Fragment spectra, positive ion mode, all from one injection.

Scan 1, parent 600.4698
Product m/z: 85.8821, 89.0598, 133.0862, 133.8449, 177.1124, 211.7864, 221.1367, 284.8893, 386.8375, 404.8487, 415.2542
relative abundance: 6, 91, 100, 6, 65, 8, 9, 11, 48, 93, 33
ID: Likely Polidocanol, CCCCCCCCCCCCOCCOCCOCCOCCOCCOCCOCCOCCOCCO or a close isomer (C30H62O10, [M+NH4]+). Likely class: Organooxygen compounds.
Ranked candidates for C30H62O10 [M+NH4]+: Polidocanol, CCCCCCCCCCCCOCCOCCOCCOCCOCCOCCOCCOCCOCCO, p=0.88; none of these, p=0.12
Peak formulas, by exact mass: 415.2542 = C18H39O10+; 177.1124 = C8H17O4+; 133.0862 = C6H13O3+; 89.0598 = C4H9O2+

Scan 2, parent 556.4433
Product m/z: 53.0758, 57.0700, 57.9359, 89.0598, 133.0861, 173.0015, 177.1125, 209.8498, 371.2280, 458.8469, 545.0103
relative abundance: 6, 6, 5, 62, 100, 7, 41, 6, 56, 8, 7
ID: Likely Octaethylene glycol monododecyl ether, CCCCCCCCCCCCOCCOCCOCCOCCOCCOCCOCCOCCO or a close isomer (C28H58O9, [M+NH4]+). Likely class: Organooxygen compounds.
Ranked candidates for C28H58O9 [M+NH4]+: Octaethylene glycol monododecyl ether, CCCCCCCCCCCCOCCOCCOCCOCCOCCOCCOCCOCCO, p=0.74; none of these, p=0.26
Peak formulas, by exact mass: 371.2280 = C16H35O9+; 177.1125 = C8H17O4+; 133.0861 = C6H13O3+; 89.0598 = C4H9O2+; 57.0700 = C4H9+

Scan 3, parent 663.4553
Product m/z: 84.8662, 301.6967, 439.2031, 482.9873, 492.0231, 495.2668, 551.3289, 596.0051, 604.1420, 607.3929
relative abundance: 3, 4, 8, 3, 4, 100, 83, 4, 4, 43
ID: Likely Tris(2,4-di-tert-butylphenyl)phosphate, CC(C)(C)c1ccc(OP(=O)(Oc2ccc(C(C)(C)C)cc2C(C)(C)C)Oc2ccc(C(C)(C)C)cc2C(C)(C)C)c(C(C)(C)C)c1 (C42H63O4P, [M+H]+). Likely class: Organic phosphoric acids and derivatives.
Ranked candidates for C42H63O4P [M+H]+: Tris(2,4-di-tert-butylphenyl)phosphate, CC(C)(C)c1ccc(OP(=O)(Oc2ccc(C(C)(C)C)cc2C(C)(C)C)Oc2ccc(C(C)(C)C)cc2C(C)(C)C)c(C(C)(C)C)c1, p=0.80; tris(3,5-ditert-butylphenyl) phosphate, CC(C)(C)c1cc(OP(=O)(Oc2cc(C(C)(C)C)cc(C(C)(C)C)c2)Oc2cc(C(C)(C)C)cc(C(C)(C)C)c2)cc(C(C)(C)C)c1, p=0.04; none of these, p=0.16
Peak formulas, by exact mass: 607.3929 = C38H56O4P+; 551.3289 = C34H48O4P+; 495.2668 = C30H40O4P+; 439.2031 = C26H32O4P+

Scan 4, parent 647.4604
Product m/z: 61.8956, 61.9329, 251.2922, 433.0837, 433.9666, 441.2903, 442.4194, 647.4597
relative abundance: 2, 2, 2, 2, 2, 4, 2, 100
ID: Best ion formula, uncertain: C42H64O3P+.

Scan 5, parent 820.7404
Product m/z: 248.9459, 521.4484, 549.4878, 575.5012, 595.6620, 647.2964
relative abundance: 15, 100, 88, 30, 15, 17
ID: The ion is C51H98NO6+. This scan alone may not settle the call.

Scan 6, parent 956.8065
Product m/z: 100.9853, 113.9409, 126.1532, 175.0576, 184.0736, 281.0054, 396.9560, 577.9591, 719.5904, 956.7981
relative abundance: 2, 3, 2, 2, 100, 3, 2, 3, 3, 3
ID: Likely the lipid PC 48:1 (C56H110NO8P, [M+H]+).
Peak formulas, by exact mass: 956.7981 = C56H111NO8P+ (precursor); 184.0736 = C5H15NO4P+

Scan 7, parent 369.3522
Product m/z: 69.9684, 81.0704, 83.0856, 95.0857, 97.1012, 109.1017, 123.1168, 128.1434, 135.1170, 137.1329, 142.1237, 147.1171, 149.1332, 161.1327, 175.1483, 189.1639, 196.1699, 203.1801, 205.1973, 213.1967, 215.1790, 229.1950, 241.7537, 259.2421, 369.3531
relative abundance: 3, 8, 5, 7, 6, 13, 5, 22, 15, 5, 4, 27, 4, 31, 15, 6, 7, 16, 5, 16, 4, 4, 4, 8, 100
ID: [M+H-H2O]+ of C27H46O; a weak lead is Cholesterol, CC(C)CCCC(C)C1CCC2C3CC=C4CC(O)CCC4(C)C3CCC12C or something close to it.
Ranked candidates: Cholesterol, CC(C)CCCC(C)C1CCC2C3CC=C4CC(O)CCC4(C)C3CCC12C as [M+H-H2O]+, p=0.24; 5-beta-cholestan-3-beta,6-beta-diol, CC(C)CCCC(C)C1CCC2C3CC(O)C4CC(O)CCC4(C)C3CCC12C as [M+H-2H2O]+, p=0.07; 5alpha-Hydroxycholesterol, CC(C)CCCC(C)C1CCC2C3CCC4(O)CC(O)CCC4(C)C3CCC12C as [M+H-2H2O]+, p=0.05; CCCCCCC(C)C1CCC2C3CC=C4CC(O)CCC4(C)C3CCC12C as [M+H-H2O]+, p=0.04; 5beta-cholestane-3alpha,7alpha-diol, CC(C)CCCC(C)C1CCC2C3C(O)CC4CC(O)CCC4(C)C3CCC12C as [M+H-2H2O]+, p=0.04; none of these, p=0.56
Peak formulas, by exact mass: 369.3531 = C27H45+ (precursor); 259.2421 = C19H31+; 229.1950 = C17H25+; 215.1790 = C16H23+; 203.1801 = C15H23+; 189.1639 = C14H21+; 175.1483 = C13H19+; 161.1327 = C12H17+; 149.1332 = C11H17+; 147.1171 = C11H15+; 137.1329 = C10H17+; 135.1170 = C10H15+; 123.1168 = C9H15+; 109.1017 = C8H13+; 97.1012 = C7H13+; 95.0857 = C7H11+; 83.0856 = C6H11+; 81.0704 = C6H9+

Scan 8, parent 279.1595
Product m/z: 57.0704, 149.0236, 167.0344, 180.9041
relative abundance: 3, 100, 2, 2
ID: Tentatively MEHP, CCCCC(CC)COC(=O)c1ccccc1C(=O)O (C16H22O4, [M+H]+). Likely class: Benzene and substituted derivatives.
Ranked candidates for C16H22O4 [M+H]+: MEHP, CCCCC(CC)COC(=O)c1ccccc1C(=O)O, p=0.65; Octyl hydrogen phthalate, CCCCCCCCOC(=O)c1ccccc1C(=O)O, p=0.04; none of these, p=0.31
Peak formulas, by exact mass: 149.0236 = C8H5O3+

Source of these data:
Source: Homo sapiens
Mass spectrometer: Thermo Q Exactive Orbitrap
Genotype: THEM6 knockout 1 (CRISPR)
Material: prostate cancer cells
Extract: butanol-methanol 1:1
Strain: 22Rv1
Run details: condition: 22rv1_T6_KO1; chromatography: Reversed phase; Acquity CSH C18 (100 x 2.1mm, 1.7um)
Title: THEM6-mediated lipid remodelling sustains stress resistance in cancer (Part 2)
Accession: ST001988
